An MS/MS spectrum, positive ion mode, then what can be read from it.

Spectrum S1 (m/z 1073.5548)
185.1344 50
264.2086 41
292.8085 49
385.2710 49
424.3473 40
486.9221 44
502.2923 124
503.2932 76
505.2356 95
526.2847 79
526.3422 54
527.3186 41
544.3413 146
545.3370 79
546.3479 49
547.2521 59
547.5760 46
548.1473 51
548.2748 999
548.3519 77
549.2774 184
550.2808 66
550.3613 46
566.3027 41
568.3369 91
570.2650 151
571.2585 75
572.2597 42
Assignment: Tentative composition C54H88N2NaO14P2+. Another ion of the same compound would help confirm this. Some main peaks are unassigned, so the spectrum may be mixed. tR 394 s.

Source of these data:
Sample origin: Mus musculus
MS platform: maXis
Study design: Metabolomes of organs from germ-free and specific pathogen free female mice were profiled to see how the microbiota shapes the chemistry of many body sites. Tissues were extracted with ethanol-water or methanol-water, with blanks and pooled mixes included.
Extract: methanol-water (1:1)
Method: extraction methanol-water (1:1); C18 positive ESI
Genotype: germ free
Sex: female
Health: healthy
Project: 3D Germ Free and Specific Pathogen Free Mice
Keywords: mouse
Repository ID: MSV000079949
